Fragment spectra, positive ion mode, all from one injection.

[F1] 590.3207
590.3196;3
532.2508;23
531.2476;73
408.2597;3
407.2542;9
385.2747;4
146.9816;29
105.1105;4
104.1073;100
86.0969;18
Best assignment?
Low-mass fragments fit 104.1073 C5H14NO+, 86.0969 C5H12N+. Often a marker: 104.1073 (choline); isomers are possible. No confident formula. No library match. Eluted at 15.8 min.

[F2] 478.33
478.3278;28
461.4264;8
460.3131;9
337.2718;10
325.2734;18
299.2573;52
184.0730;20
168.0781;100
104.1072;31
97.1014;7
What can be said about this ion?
Low-mass fragments fit 104.1072 C5H14NO+, 97.1014 C7H13+. Often a marker: 104.1072 (choline); isomers are possible. No confident formula. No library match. Eluted at 15.8 min.

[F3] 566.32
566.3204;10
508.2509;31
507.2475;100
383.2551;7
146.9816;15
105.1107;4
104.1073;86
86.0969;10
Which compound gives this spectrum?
Low-mass fragments fit 104.1073 C5H14NO+, 86.0969 C5H12N+. Often a marker: 104.1073 (choline); isomers are possible. No confident formula. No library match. Eluted at 15.7 min.

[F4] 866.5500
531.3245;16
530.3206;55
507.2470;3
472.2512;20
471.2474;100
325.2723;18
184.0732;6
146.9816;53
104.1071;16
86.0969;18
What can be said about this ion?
Low-mass fragments fit 104.1071 C5H14NO+, 86.0969 C5H12N+. Often a marker: 104.1071 (choline); isomers are possible. No confident formula. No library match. Eluted at 15.7 min.

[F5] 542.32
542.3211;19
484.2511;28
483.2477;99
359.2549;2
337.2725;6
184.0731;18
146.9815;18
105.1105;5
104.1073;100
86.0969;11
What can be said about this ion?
Low-mass fragments fit 104.1073 C5H14NO+, 86.0969 C5H12N+. Often a marker: 104.1073 (choline); isomers are possible. No confident formula. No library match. Eluted at 15.9 min.

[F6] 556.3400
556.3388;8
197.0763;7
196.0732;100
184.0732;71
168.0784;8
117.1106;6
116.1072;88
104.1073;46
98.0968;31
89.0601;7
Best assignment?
Low-mass fragments fit 116.1072 C6H14NO+, 104.1073 C5H14NO+, 98.0968 C6H12N+, 89.0601 C4H9O2+. Often a marker: 104.1073 (choline); isomers are possible. No confident formula. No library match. Eluted at 15.7 min.

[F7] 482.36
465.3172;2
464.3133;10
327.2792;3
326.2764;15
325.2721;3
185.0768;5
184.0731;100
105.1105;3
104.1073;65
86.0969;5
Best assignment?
Low-mass fragments fit 104.1073 C5H14NO+. Often a marker: 104.1073 (choline); isomers are possible. No confident formula. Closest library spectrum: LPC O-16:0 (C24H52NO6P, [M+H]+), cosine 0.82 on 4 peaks; too weak to name it. Eluted at 15.7 min.

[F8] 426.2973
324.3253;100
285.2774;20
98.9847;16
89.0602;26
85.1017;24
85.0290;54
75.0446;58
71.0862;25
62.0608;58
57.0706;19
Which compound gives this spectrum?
Low-mass fragments fit 89.0602 C4H9O2+, 85.1017 C6H13+, 85.0290 C4H5O2+, 75.0446 C3H7O2+, 71.0862 C5H11+, 62.0608 C2H8NO+, 57.0706 C4H9+. Often a marker: 89.0602 (polyethylene glycol unit); isomers are possible. No confident formula. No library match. Eluted at 15.7 min.

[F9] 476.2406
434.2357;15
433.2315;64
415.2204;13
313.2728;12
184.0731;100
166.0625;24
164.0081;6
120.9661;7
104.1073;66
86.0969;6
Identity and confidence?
Low-mass fragments fit 104.1073 C5H14NO+, 86.0969 C5H12N+. Often a marker: 104.1073 (choline); isomers are possible. No confident formula. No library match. Eluted at 15.7 min.

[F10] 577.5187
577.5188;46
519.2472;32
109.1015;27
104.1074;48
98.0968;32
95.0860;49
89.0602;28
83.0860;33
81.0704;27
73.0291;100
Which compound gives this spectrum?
Low-mass fragments fit 109.1015 C8H13+, 104.1074 C5H14NO+, 98.0968 C6H12N+, 95.0860 C7H11+, 89.0602 C4H9O2+, 83.0860 C6H11+, 81.0704 C6H9+, 73.0291 C3H5O2+. Often a marker: 104.1074 (choline), 89.0602 (polyethylene glycol unit); isomers are possible. No confident formula. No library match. Eluted at 15.7 min.

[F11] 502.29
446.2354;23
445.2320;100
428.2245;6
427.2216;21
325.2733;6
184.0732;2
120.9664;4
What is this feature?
No confident formula. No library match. Eluted at 15.7 min.

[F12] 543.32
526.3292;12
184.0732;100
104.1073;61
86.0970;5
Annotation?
Low-mass fragments fit 104.1073 C5H14NO+, 86.0970 C5H12N+. Often a marker: 104.1073 (choline); isomers are possible. No confident formula. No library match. Eluted at 15.7 min.

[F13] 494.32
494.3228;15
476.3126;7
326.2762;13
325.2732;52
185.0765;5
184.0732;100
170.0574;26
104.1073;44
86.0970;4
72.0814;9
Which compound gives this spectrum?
Low-mass fragments fit 104.1073 C5H14NO+, 72.0814 C4H10N+. Often a marker: 104.1073 (choline); isomers are possible. No confident formula. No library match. Eluted at 15.7 min.

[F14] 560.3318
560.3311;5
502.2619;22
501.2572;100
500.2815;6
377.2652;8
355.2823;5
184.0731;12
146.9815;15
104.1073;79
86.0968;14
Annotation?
Low-mass fragments fit 104.1073 C5H14NO+, 86.0968 C5H12N+. Often a marker: 104.1073 (choline); isomers are possible. No confident formula. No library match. Eluted at 15.7 min.

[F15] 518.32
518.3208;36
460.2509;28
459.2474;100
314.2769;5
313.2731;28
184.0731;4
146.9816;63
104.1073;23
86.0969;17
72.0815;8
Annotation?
Low-mass fragments fit 104.1073 C5H14NO+, 86.0969 C5H12N+, 72.0815 C4H10N+. Often a marker: 104.1073 (choline); isomers are possible. No confident formula. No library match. Eluted at 15.8 min.

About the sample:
Organism: Theonella swinhoei
Instrument: Q Exactive
Study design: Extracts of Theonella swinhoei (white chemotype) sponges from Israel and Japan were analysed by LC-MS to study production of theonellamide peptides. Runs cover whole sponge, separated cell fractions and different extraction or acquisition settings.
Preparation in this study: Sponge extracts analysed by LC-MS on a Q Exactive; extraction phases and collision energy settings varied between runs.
Sample metadata: material: sponge tissue
Title: Theonella swinhoei (white chemotype)
